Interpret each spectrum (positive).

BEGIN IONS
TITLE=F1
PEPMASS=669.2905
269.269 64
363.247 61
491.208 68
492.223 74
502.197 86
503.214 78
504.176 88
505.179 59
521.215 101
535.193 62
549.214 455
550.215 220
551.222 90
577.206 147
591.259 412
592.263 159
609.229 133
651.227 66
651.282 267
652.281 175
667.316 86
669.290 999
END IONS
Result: Likely formula C37H40N4O8 ([M+H]+, ion C37H41N4O8+). Class: Tetrapyrroles and derivatives. Retention time: 7.1 min.
Annotated peaks: m/z 492.223 C28H32N2O6+•; m/z 549.214 C32H29N4O5+ (loss of C5H12O3); m/z 551.222 C29H33N3O8+•; m/z 577.206 C35H31NO7+•; m/z 591.259 C35H35N4O5+ (loss of C2H6O3); m/z 651.282 C37H39N4O7+ (loss of H2O); m/z 669.290 C37H41N4O8+ precursor

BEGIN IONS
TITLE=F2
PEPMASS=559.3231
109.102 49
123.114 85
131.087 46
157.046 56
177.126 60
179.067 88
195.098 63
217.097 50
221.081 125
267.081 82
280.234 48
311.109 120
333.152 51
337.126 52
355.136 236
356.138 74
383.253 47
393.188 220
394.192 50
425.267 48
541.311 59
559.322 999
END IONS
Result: Tentative composition C30H48NaO8+. Retention time: 7.3 min.
Annotated peaks: m/z 109.102 C8H13+; m/z 157.046 C5H10NaO4+; m/z 179.067 C8H12NaO3+; m/z 195.098 C9H16NaO3+; m/z 221.081 C12H13O4+; m/z 311.109 C13H20NaO7+; m/z 383.253 C23H36NaO3+ (loss of C7H12O5); m/z 425.267 C27H37O4+ (loss of C3H11NaO4); m/z 541.311 C30H46NaO7+ (loss of H2O); m/z 559.322 C30H48NaO8+ precursor

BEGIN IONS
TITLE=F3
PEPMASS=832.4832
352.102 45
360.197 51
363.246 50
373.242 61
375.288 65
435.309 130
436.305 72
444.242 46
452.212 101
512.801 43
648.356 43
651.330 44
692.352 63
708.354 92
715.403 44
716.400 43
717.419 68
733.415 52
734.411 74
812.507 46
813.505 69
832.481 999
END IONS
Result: Likely formula C44H67N5O9 ([M+Na]+, ion C44H67N5NaO9+). A better scan would help confirm this. Retention time: 7.3 min.
Structure candidates for C44H67N5O9 [M+Na]+, most likely first: Viequeamide C, C=CCCCC1OC(=O)C(C(C)C)NC(=O)C(C)N(C)C(=O)C2CCCN2C(=O)C(Cc2ccccc2)OC(=O)C(C(C)C)N(C)C(=O)C(C(C)C)NC(=O)C1(C)C (0.10); none of these (0.90)
Annotated peaks: m/z 375.288 C24H39O3+; m/z 708.354 C35H51N5NaO9+ (loss of C9H16); m/z 832.481 C44H67N5NaO9+ precursor

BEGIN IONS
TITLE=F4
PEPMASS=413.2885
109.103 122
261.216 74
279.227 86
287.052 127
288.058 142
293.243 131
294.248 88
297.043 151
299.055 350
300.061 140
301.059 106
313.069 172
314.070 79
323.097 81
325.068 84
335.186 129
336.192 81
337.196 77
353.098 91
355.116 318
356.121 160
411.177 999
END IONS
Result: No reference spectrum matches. No confident formula. Retention time: 7.1 min.

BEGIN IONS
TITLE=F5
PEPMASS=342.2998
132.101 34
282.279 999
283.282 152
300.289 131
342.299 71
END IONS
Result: Likely formula C20H39NO3 ([M+H]+, ion C20H40NO3+). Retention time: 7.4 min.
Annotated peaks: m/z 282.279 C18H36NO+ (loss of C2H4O2); m/z 300.289 C18H38NO2+ (loss of C2H2O); m/z 342.299 C20H40NO3+ precursor

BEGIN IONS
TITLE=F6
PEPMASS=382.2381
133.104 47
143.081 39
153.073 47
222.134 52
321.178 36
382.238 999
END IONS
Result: Tentative composition C19H37NNaO3S+. Another ion of the same compound would help confirm this. Retention time: 6.4 min.

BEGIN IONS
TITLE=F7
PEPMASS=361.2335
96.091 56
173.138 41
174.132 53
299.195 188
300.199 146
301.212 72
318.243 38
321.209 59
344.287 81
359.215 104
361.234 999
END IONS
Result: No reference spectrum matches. No confident formula. Losses from the precursor: C2H4O2 to 301.212. Low-mass fragments fit 173.138 C7H17N4O+. Retention time: 6.4 min.

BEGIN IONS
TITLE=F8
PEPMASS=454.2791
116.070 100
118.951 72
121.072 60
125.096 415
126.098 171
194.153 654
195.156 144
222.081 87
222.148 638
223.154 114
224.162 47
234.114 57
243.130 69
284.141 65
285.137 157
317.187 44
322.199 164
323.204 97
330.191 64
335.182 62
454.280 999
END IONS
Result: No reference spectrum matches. No confident formula. Low-mass fragments fit 125.096 C8H13O+, 116.070 C5H10NO2+. Retention time: 6.5 min.

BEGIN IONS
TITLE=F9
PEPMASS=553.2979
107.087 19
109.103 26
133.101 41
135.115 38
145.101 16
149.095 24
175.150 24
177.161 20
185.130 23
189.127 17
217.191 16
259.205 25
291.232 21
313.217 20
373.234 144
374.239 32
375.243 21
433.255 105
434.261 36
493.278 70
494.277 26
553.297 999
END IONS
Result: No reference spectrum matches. No confident formula. Losses from the precursor: C2H4O2 to 493.278, C6H12O6 to 373.234. Low-mass fragments fit 145.101 C11H13+, 133.101 C10H13+. Retention time: 6.4 min.

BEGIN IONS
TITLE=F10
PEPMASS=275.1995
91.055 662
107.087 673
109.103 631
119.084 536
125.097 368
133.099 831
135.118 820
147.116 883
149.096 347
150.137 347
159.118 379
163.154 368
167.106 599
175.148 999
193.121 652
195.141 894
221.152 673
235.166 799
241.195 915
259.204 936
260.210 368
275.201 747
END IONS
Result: Likely formula C18H26O2 ([M+H]+, ion C18H27O2+). Retention time: 6.6 min.

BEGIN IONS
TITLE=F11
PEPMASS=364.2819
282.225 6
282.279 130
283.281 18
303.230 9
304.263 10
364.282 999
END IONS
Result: Tentative composition C20H39NNaO3+. Retention time: 7.4 min.
Annotated peaks: m/z 282.279 C18H36NO+ (loss of C2H3NaO2); m/z 303.230 C18H32NaO2+ (loss of C2H7NO); m/z 304.263 C20H34NO+ (loss of H5NaO2); m/z 364.282 C20H39NNaO3+ precursor

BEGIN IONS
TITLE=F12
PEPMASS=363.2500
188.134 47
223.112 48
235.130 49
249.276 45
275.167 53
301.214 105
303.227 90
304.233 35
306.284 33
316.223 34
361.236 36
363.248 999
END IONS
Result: Tentative composition C20H36NaO4+. Retention time: 7.0 min.

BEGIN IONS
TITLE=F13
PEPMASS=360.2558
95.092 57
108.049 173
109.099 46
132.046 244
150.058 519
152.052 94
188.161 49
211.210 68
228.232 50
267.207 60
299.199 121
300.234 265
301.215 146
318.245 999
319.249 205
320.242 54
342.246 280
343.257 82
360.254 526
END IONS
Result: Tentative composition C19H38NO3S+. Retention time: 6.4 min.
Annotated peaks: m/z 132.046 C5H10NOS+; m/z 150.058 C5H12NO2S+; m/z 152.052 C8H10NS+; m/z 228.232 C14H30NO+ (loss of C5H8O2S); m/z 300.234 C17H34NOS+ (loss of C2H4O2); m/z 318.245 C17H36NO2S+ (loss of C2H2O); m/z 342.246 C19H36NO2S+ (loss of H2O); m/z 360.254 C19H38NO3S+ precursor

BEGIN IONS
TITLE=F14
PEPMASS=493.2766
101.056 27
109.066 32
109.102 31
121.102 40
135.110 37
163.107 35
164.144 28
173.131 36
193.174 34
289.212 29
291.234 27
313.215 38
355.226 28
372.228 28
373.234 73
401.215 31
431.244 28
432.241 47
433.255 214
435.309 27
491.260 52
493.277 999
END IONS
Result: Likely formula C25H42O8 ([M+Na]+, ion C25H42NaO8+). Retention time: 6.5 min.

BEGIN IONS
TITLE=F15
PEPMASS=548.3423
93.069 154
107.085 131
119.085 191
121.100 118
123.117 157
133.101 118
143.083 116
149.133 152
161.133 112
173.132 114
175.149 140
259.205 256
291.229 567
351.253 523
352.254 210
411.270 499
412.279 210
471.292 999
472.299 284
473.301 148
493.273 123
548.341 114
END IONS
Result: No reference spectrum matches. No confident formula. Low-mass fragments fit 173.132 C13H17+, 161.133 C12H17+, 133.101 C10H13+, 119.085 C9H11+, 107.085 C8H11+, 93.069 C7H9+. Retention time: 6.4 min.

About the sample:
Organism: Alcyonacea (coral)
Instrument: maXis 4G
Preparation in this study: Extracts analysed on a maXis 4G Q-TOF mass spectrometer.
Study design: Extracts of coral samples and some cyanobacterial collections were profiled by LC-MS/MS for a GNPS molecular networking survey.
Method: maXis 4G, LC-MS/MS
Material: coral extract
Data set: SIO coral
